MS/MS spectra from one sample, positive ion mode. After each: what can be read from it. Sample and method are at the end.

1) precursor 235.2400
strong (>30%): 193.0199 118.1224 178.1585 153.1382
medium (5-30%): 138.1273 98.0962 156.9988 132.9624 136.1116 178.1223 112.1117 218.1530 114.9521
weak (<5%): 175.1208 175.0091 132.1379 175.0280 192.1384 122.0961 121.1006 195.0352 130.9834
The ion at 118.1224 would be the monomer if this is a proton-bound dimer. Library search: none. No formula scored well. Elutes at 4771 s.

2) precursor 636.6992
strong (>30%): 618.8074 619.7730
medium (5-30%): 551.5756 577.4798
Best ion formula, uncertain: C43H90NO+. Elutes at 4706 s.

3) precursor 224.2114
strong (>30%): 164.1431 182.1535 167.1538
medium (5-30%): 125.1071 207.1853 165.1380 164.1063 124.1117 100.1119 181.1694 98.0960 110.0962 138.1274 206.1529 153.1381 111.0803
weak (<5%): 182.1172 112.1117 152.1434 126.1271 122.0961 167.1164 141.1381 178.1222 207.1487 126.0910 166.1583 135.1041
Ion C13H26N3+, likely [M+H]+ of C13H25N3; structure open. Elutes at 4782 s.
Chance of each structure for C13H25N3 [M+H]+: CC(C)C1N2CC3(C)CN1CC(C)(C2)C3N, p=0.11 | not listed, p=0.89
Assigned peaks: 98.0960 C6H12N+ | 100.1119 C6H14N+ | 110.0962 C7H12N+ | 112.1117 C7H14N+ | 124.1117 C8H14N+ | 125.1071 C7H13N2+ (loss of C6H13N) | 126.1271 C8H16N+ (loss of C5H10N2) | 138.1274 C9H16N+ (loss of C4H10N2) | 152.1434 C10H18N+ (loss of C3H8N2) | 153.1381 C9H17N2+ (loss of C4H9N) | 164.1431 C11H18N+ (loss of C2H8N2) | 165.1380 C10H17N2+ (loss of C3H9N) | 167.1538 C10H19N2+ (loss of C3H7N) | 181.1694 C11H21N2+ (loss of C2H5N) | 207.1853 C13H23N2+ (loss of NH3)

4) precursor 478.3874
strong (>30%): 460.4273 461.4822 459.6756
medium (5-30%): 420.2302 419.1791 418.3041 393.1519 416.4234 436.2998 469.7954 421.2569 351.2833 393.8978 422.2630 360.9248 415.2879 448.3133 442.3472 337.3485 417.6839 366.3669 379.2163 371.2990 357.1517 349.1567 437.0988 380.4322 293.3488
Best ion formula, uncertain: C29H52NO4+. Much of the strong signal is not assigned to this ion. Elutes at 4614 s.

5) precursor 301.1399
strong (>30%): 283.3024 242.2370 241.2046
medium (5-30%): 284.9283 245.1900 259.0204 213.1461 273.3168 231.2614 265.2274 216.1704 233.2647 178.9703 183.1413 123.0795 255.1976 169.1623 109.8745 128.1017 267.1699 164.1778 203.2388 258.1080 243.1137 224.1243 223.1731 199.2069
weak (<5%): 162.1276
Best ion formula, uncertain: C16H22NaO4+. Elutes at 4701 s.

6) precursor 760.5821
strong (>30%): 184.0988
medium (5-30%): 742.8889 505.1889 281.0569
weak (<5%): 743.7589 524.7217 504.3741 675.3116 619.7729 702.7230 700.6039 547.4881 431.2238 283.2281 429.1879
Best ion formula, uncertain: C42H83NO8P+. Much of the strong signal is not assigned to this ion. Elutes at 4656 s.

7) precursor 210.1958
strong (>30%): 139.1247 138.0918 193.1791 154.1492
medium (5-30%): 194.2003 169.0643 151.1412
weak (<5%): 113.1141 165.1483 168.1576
Composition C12H24N3+; not identified further. This scan alone may not settle the call. Much of the strong signal is not assigned to this ion. Elutes at 4777 s.

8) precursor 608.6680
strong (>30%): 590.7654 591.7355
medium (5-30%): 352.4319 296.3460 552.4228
Best ion formula, uncertain: C41H86NO+. Elutes at 4687 s.

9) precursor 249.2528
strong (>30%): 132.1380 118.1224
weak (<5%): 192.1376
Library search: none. No formula scored well. Fragments with one fitting formula: 132.1380 C7H18NO+, 118.1224 C6H16NO+. Elutes at 4742 s.

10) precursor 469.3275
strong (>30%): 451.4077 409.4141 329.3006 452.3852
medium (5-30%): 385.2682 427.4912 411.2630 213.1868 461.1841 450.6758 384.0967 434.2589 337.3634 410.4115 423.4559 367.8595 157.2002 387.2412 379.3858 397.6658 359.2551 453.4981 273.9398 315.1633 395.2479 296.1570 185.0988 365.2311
Best ion formula, uncertain: C28H46NaO4+. Another ion of the same compound would help confirm this. Elutes at 4760 s.

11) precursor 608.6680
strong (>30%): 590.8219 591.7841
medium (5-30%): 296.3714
Likely inorganic or metal-containing ion. Elutes at 4622 s.

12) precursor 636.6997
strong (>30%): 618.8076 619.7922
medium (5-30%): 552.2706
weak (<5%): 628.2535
Best ion formula, uncertain: C43H90NO+. Elutes at 4770 s.

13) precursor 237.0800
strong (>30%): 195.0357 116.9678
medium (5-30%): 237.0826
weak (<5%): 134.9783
Likely calcium adduct ion: CaC8H21O3S+. Elutes at 4749 s.

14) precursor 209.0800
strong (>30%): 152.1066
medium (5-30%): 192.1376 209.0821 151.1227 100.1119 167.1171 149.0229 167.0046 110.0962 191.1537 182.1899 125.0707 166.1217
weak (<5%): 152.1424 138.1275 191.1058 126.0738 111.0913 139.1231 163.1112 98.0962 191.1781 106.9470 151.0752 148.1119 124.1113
Likely inorganic or metal-containing ion. This scan alone may not settle the call. Elutes at 4762 s.

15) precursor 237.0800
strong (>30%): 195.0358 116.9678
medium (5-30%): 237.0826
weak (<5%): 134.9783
Likely calcium adduct ion: CaC8H21O3S+. Elutes at 4620 s.

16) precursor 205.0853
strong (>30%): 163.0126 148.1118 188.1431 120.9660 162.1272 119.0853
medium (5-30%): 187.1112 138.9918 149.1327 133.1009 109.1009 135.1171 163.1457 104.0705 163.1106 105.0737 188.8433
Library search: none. No formula scored well. Precursor loses C3H2O3 to 119.0853. Fragments with one fitting formula: 133.1009 C10H13+, 119.0853 C9H11+. Elutes at 4659 s.

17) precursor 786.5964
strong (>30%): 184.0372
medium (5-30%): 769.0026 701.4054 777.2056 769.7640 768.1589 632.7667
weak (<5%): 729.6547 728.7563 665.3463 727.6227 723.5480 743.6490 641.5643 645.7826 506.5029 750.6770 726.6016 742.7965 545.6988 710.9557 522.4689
Best ion formula, uncertain: C44H85NO8P+. Likely class: Glycerophospholipids. Elutes at 4755 s.
Assigned peaks: 184.0372 C4H11NO5P+

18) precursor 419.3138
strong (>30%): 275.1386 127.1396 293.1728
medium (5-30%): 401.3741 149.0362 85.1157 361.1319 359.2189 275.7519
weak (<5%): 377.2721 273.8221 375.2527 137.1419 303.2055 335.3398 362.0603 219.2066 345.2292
Best ion formula, uncertain: C26H43O4+. This scan alone may not settle the call. Much of the strong signal is not assigned to this ion. Elutes at 4633 s.

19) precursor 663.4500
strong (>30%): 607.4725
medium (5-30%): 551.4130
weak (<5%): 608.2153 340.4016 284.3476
Composition C42H64O4P+; not identified further. This scan alone may not settle the call. Elutes at 4673 s.

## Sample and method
Organism: Homo sapiens
Instrument: LTQ Orbitrap Velos
Extract: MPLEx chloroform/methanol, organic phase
Treatment: mock infection
Method: lipidomics, positive mode, LTQ Orbitrap Velos, HSS T3 column
Material: primary human airway epithelial cells
Time: 48 h
Project: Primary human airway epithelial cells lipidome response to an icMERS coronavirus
